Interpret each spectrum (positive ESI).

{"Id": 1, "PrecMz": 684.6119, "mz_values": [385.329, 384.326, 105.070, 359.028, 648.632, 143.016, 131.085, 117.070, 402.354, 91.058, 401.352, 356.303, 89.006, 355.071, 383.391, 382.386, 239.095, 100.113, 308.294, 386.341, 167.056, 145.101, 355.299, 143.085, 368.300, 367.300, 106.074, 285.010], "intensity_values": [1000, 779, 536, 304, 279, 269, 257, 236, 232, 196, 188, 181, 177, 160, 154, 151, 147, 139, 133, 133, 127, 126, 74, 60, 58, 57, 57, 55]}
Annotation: Low-mass fragments fit 145.101 C11H13+, 117.070 C9H9+, 105.070 C8H9+, 100.113 C6H14N+. tR 32.2 min.

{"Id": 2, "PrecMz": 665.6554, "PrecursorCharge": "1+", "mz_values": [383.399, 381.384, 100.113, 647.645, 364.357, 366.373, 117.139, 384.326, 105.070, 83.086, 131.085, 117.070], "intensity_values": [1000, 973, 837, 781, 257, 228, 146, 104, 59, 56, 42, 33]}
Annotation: Ion C42H85N2O3+, likely [M+H]+ of C42H84N2O3; structure open. tR 32.2 min.

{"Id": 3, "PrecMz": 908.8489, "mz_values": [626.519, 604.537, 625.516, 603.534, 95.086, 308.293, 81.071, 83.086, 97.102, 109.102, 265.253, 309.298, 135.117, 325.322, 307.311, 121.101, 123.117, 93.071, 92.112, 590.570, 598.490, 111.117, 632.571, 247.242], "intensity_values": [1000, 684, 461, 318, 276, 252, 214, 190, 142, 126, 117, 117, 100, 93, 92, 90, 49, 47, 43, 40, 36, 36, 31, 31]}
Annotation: Low-mass fragments fit 135.117 C10H15+, 121.101 C9H13+, 109.102 C8H13+, 97.102 C7H13+, 95.086 C7H11+, 83.086 C6H11+, 81.071 C6H9+. tR 32.2 min.

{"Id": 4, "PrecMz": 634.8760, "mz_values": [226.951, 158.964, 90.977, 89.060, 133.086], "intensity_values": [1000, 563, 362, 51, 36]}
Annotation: Likely inorganic or metal-containing ion. tR 32.2 min.

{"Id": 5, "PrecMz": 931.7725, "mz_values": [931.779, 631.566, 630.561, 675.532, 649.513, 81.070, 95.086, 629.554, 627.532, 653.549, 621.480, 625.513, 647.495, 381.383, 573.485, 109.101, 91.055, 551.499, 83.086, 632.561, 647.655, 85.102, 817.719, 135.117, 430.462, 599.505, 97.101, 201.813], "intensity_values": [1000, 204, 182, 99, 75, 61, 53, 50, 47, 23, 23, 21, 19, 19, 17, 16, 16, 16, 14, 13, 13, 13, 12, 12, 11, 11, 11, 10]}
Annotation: Ion C59H104NaO6+, likely [M+Na]+ of C59H104O6; structure open. Likely class: Glycerolipids. tR 32.2 min.
Assigned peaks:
- m/z 81.070 C6H9+
- m/z 83.086 C6H11+
- m/z 85.102 C6H13+
- m/z 91.055 C7H7+
- m/z 95.086 C7H11+
- m/z 97.101 C7H13+
- m/z 109.101 C8H13+
- m/z 135.117 C10H15+
- m/z 629.554 C41H73O4+
- m/z 630.561 C41H74O4+•
- m/z 653.549 C41H74NaO4+
- m/z 931.779 precursor

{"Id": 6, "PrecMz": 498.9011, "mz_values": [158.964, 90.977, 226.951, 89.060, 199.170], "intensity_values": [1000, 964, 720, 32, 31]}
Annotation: Probably not a sample metabolite as such: salt cluster ion, C7H3O10F6Na6+. tR 32.3 min.

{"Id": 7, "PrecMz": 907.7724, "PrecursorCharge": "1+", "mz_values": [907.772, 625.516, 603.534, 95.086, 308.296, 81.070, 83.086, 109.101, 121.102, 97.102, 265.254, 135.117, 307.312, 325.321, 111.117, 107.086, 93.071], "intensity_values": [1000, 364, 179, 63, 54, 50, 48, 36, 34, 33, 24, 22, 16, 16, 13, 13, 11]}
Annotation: Ion formula C57H104NaO6+; adduct and structure open. tR 32.3 min.

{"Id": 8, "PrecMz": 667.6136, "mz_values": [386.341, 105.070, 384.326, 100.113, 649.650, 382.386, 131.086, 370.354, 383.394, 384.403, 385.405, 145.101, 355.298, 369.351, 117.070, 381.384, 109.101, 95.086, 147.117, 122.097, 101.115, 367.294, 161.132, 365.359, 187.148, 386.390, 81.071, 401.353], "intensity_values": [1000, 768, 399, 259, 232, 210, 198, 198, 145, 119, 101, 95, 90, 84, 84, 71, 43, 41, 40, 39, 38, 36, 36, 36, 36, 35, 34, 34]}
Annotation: Low-mass fragments fit 131.086 C10H11+, 117.070 C9H9+, 105.070 C8H9+, 100.113 C6H14N+. tR 32.3 min.

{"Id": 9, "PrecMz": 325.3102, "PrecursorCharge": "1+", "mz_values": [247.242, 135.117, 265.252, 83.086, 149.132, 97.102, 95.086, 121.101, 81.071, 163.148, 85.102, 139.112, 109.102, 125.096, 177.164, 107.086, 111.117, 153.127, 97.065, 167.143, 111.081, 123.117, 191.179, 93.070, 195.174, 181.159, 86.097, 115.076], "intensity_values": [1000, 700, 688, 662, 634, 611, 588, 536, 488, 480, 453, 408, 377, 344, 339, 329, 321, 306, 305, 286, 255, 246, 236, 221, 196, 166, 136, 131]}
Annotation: Low-mass fragments fit 125.096 C8H13O+, 123.117 C9H15+, 121.101 C9H13+, 115.076 C6H11O2+, 111.117 C8H15+, 111.081 C7H11O+, 109.102 C8H13+, 107.086 C8H11+, 97.102 C7H13+, 97.065 C6H9O+, 95.086 C7H11+, 93.070 C7H9+, 86.097 C5H12N+, 85.102 C6H13+, 83.086 C6H11+, 81.071 C6H9+. tR 32.3 min.

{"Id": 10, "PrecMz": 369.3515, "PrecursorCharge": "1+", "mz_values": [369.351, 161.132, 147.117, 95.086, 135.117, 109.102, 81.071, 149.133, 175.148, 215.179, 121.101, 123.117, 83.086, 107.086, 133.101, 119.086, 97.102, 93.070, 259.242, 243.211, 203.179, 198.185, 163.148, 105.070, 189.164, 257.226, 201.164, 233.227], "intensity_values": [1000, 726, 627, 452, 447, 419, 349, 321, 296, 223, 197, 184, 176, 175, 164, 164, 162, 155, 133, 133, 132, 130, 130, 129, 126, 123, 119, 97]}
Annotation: Tentatively 5-beta-cholestan-3-beta,6-beta-diol, CC(C)CCCC(C)C1CCC2C3CC(O)C4CC(O)CCC4(C)C3CCC12C or a related isomer (C27H48O2, [M+H-2H2O]+). tR 32.3 min.
Chance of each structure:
- 30% Cholesterol, CC(C)CCCC(C)C1CCC2C3CC=C4CC(O)CCC4(C)C3CCC12C as [M+H-H2O]+
- 5% 5-beta-cholestan-3-beta,6-beta-diol, CC(C)CCCC(C)C1CCC2C3CC(O)C4CC(O)CCC4(C)C3CCC12C as [M+H-2H2O]+
- 65% something else
Assigned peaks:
- m/z 81.071 C6H9+
- m/z 83.086 C6H11+
- m/z 93.070 C7H9+
- m/z 95.086 C7H11+
- m/z 97.102 C7H13+
- m/z 105.070 C8H9+
- m/z 107.086 C8H11+
- m/z 109.102 C8H13+
- m/z 119.086 C9H11+
- m/z 121.101 C9H13+
- m/z 123.117 C9H15+
- m/z 133.101 C10H13+
- m/z 135.117 C10H15+
- m/z 147.117 C11H15+
- m/z 149.133 C11H17+
- m/z 161.132 C12H17+
- m/z 163.148 C12H19+
- m/z 175.148 C13H19+
- m/z 189.164 C14H21+
- m/z 201.164 C15H21+
- m/z 203.179 C15H23+
- m/z 215.179 C16H23+
- m/z 233.227 C17H29+
- m/z 259.242 C19H31+
- m/z 369.351 precursor

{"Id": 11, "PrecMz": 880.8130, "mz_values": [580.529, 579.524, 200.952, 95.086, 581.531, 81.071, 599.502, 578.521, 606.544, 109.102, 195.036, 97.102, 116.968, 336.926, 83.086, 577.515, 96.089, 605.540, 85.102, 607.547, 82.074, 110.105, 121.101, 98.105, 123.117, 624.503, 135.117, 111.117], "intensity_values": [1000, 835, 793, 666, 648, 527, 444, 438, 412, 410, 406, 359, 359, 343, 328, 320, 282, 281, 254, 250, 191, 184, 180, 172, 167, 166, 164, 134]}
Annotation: Low-mass fragments fit 135.117 C10H15+, 123.117 C9H15+, 121.101 C9H13+, 111.117 C8H15+, 109.102 C8H13+, 97.102 C7H13+, 95.086 C7H11+, 85.102 C6H13+, 83.086 C6H11+, 81.071 C6H9+. tR 32.3 min.

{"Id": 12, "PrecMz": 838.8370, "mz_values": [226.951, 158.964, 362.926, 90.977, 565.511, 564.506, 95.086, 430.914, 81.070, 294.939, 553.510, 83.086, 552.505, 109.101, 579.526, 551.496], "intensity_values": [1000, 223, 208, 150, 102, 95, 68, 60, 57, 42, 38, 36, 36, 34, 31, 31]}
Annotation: Probably not a sample metabolite as such: salt cluster ion, C12O12F18Na7+. tR 32.3 min.

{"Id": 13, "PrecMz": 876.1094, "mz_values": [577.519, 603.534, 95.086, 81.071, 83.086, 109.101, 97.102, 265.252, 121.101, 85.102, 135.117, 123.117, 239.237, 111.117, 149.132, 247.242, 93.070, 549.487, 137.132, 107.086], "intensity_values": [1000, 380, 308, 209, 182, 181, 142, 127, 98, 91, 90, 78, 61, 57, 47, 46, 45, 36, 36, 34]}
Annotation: Low-mass fragments fit 123.117 C9H15+, 121.101 C9H13+, 111.117 C8H15+, 109.101 C8H13+, 97.102 C7H13+, 95.086 C7H11+, 85.102 C6H13+, 83.086 C6H11+, 81.071 C6H9+. tR 32.3 min.

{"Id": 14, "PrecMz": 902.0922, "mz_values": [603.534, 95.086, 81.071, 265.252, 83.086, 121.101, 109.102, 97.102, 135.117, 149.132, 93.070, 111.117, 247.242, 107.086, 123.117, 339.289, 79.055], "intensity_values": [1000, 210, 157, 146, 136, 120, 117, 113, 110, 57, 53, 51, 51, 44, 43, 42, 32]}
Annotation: Low-mass fragments fit 121.101 C9H13+, 111.117 C8H15+, 109.102 C8H13+, 97.102 C7H13+, 95.086 C7H11+, 93.070 C7H9+, 83.086 C6H11+, 81.071 C6H9+. tR 32.3 min.

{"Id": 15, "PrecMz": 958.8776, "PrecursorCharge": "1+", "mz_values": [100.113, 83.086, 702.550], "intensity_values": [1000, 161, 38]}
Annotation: Tentative composition C61H116NO6+. tR 32.3 min.
Assigned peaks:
- m/z 83.086 C6H11+

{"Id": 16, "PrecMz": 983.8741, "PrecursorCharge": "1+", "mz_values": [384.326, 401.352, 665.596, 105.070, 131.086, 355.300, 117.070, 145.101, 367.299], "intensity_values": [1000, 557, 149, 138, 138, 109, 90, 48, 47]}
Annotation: Low-mass fragments fit 131.086 C10H11+, 117.070 C9H9+, 105.070 C8H9+. tR 32.4 min.

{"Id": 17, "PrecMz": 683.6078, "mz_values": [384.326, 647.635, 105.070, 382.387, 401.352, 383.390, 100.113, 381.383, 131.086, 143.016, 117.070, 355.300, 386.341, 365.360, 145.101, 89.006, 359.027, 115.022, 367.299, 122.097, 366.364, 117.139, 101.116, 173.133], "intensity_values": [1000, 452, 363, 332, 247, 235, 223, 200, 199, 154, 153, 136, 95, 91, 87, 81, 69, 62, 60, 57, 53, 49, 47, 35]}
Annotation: Losses from the precursor: HCl to 647.635. Low-mass fragments fit 131.086 C10H11+, 122.097 C8H12N+, 117.070 C9H9+, 105.070 C8H9+, 100.113 C6H14N+. tR 32.4 min.

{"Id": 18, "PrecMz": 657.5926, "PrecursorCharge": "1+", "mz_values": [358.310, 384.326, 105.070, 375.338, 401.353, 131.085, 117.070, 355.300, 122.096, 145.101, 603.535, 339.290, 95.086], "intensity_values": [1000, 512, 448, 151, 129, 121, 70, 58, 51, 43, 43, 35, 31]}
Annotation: Tentative composition C42H77N2O3+. tR 32.4 min.

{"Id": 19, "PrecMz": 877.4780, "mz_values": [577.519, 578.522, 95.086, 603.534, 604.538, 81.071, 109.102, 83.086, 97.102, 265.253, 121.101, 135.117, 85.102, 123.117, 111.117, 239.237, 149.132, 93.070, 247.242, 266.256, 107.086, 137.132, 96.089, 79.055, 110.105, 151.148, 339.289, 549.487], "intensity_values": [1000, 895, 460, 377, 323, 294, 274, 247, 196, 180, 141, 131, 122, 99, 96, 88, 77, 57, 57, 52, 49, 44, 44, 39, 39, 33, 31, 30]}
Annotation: Low-mass fragments fit 135.117 C10H15+, 123.117 C9H15+, 121.101 C9H13+, 111.117 C8H15+, 109.102 C8H13+, 97.102 C7H13+, 95.086 C7H11+, 93.070 C7H9+, 85.102 C6H13+, 83.086 C6H11+, 81.071 C6H9+. tR 32.4 min.

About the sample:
Organism or sample type: Homo sapiens
Mass spectrometer: Exactive (Thermo Scientific)
Treatment: untreated control
Material: hepatoma cells
Strain: HepG2
Extract: chloroform/methanol
Dataset: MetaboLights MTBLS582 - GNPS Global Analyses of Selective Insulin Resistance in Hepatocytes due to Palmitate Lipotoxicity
